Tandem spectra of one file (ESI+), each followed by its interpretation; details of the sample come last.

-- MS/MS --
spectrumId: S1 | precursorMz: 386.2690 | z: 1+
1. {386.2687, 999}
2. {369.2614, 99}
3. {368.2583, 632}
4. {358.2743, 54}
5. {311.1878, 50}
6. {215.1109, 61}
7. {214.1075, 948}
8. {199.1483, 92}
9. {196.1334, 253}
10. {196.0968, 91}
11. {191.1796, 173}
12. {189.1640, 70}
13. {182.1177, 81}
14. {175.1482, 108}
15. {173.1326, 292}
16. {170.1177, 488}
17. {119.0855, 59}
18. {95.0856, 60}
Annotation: Likely formula C24H35NO3 ([M+H]+, ion C24H36NO3+). Estimated probability 0.92. Elutes at 8.5 min.
Annotated peaks: m/z 95.0856 C7H11+ | m/z 119.0855 C9H11+ | m/z 170.1177 C9H16NO2+ | m/z 173.1326 C13H17+ | m/z 175.1482 C13H19+ | m/z 182.1177 C10H16NO2+ | m/z 189.1640 C14H21+ | m/z 191.1796 C14H23+ | m/z 196.0968 C10H14NO3+ | m/z 196.1334 C11H18NO2+ | m/z 199.1483 C15H19+ | m/z 358.2743 C23H36NO2+ (CO lost) | m/z 368.2583 C24H34NO2+ (H2O lost) | m/z 386.2687 C24H36NO3+ (precursor)

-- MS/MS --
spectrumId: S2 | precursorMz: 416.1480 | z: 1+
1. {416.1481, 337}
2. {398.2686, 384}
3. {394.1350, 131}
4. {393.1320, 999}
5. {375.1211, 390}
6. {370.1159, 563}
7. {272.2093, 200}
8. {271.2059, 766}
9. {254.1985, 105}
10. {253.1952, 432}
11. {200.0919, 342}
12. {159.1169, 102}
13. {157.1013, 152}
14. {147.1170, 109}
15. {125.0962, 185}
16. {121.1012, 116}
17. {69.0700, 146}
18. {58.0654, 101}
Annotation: Low-mass fragments fit 159.1169 C12H15+, 157.1013 C12H13+, 147.1170 C11H15+, 125.0962 C8H13O+, 69.0700 C5H9+, 58.0654 C3H8N+. No formula scored well. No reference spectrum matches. Elutes at 8.4 min.

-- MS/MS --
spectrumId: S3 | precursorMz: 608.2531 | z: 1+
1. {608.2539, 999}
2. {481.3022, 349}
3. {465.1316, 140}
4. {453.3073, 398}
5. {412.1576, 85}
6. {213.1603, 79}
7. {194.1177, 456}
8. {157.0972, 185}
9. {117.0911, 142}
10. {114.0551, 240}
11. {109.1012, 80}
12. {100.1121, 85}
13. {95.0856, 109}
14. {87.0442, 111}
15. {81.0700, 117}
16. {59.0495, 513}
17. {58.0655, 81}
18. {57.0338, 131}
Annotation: Low-mass fragments fit 157.0972 C7H13N2O2+, 117.0911 C6H13O2+, 114.0551 C5H8NO2+, 109.1012 C8H13+, 100.1121 C6H14N+, 95.0856 C7H11+, 87.0442 C4H7O2+, 81.0700 C6H9+, 59.0495 C3H7O+, 58.0655 C3H8N+, 57.0338 C3H5O+. No formula scored well. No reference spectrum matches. Elutes at 8.3 min.

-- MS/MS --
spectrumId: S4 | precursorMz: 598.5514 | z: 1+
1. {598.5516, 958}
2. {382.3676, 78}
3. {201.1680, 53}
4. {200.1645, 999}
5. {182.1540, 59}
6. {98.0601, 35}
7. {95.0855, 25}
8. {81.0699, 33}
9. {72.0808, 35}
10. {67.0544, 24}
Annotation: Best ion formula, uncertain: C35H72N3O4+. Estimated probability 0.50. Elutes at 8.2 min.
Annotated peaks: m/z 182.1540 C11H20NO+ | m/z 200.1645 C11H22NO2+ | m/z 382.3676 C24H48NO2+ | m/z 598.5516 C35H72N3O4+ (precursor)

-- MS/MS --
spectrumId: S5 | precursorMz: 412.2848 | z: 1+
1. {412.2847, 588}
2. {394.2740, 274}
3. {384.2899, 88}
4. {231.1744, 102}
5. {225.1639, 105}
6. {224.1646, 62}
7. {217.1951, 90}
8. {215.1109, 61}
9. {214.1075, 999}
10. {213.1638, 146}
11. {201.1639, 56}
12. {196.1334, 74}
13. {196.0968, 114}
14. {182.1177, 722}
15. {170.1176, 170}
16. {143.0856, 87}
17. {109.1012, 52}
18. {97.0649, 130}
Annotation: Ion formula C26H38NO3+; adduct and structure open. Class: Prenol lipids. Estimated probability 0.99. Elutes at 8.4 min.
Annotated peaks: m/z 97.0649 C6H9O+ | m/z 109.1012 C8H13+ | m/z 143.0856 C11H11+ | m/z 170.1176 C9H16NO2+ | m/z 182.1177 C10H16NO2+ | m/z 196.0968 C10H14NO3+ | m/z 196.1334 C11H18NO2+ | m/z 201.1639 C15H21+ | m/z 213.1638 C16H21+ | m/z 217.1951 C16H25+ | m/z 224.1646 C13H22NO2+ | m/z 225.1639 C17H21+ | m/z 231.1744 C16H23O+ | m/z 384.2899 C25H38NO2+ (CO lost) | m/z 394.2740 C26H36NO2+ (H2O lost) | m/z 412.2847 C26H38NO3+ (precursor)

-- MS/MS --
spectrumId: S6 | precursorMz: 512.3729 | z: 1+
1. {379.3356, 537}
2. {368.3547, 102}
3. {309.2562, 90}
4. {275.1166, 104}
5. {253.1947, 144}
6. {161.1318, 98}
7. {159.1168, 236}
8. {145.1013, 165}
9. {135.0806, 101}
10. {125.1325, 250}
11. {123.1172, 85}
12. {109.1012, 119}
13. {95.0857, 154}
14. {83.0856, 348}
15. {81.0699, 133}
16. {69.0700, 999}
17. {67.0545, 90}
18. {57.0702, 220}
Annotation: Best ion formula, uncertain: C32H50NO4+. Estimated probability 0.60. Elutes at 8.3 min.
Annotated peaks: m/z 57.0702 C4H9+ | m/z 67.0545 C5H7+ | m/z 69.0700 C5H9+ | m/z 81.0699 C6H9+ | m/z 83.0856 C6H11+ | m/z 95.0857 C7H11+ | m/z 109.1012 C8H13+ | m/z 123.1172 C9H15+ | m/z 125.1325 C9H17+ | m/z 135.0806 C9H11O+ | m/z 145.1013 C11H13+ | m/z 159.1168 C12H15+ | m/z 161.1318 C12H17+ | m/z 253.1947 C19H25+ | m/z 379.3356 C28H43+

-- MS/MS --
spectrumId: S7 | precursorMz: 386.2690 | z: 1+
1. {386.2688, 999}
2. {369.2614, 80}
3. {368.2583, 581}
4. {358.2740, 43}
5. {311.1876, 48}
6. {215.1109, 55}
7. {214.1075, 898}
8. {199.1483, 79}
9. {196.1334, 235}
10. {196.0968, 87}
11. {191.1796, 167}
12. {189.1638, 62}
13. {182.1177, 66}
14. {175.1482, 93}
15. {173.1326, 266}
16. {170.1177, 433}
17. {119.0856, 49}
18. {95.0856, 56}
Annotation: Likely formula C24H35NO3 ([M+H]+, ion C24H36NO3+). Estimated probability 0.92. Elutes at 8.3 min.
Annotated peaks: m/z 95.0856 C7H11+ | m/z 119.0856 C9H11+ | m/z 170.1177 C9H16NO2+ | m/z 173.1326 C13H17+ | m/z 175.1482 C13H19+ | m/z 182.1177 C10H16NO2+ | m/z 189.1638 C14H21+ | m/z 191.1796 C14H23+ | m/z 196.0968 C10H14NO3+ | m/z 196.1334 C11H18NO2+ | m/z 199.1483 C15H19+ | m/z 358.2740 C23H36NO2+ (CO lost) | m/z 368.2583 C24H34NO2+ (H2O lost) | m/z 386.2688 C24H36NO3+ (precursor)

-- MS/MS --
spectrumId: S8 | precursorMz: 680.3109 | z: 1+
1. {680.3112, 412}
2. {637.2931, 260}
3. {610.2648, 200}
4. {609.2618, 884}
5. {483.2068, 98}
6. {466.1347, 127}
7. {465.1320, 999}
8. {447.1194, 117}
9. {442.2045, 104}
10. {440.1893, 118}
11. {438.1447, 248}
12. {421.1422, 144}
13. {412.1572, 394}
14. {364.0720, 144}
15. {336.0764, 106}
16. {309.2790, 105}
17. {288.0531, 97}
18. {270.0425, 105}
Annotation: No formula scored well. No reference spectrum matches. Elutes at 8.4 min.

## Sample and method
Organism: Alternaria
Acquired on: Q Exactive
Sample: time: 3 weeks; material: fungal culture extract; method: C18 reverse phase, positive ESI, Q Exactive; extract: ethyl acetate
Title: Chemical and Genetic Fungal Diversity
Tags: LCMS, ALTERNARIA
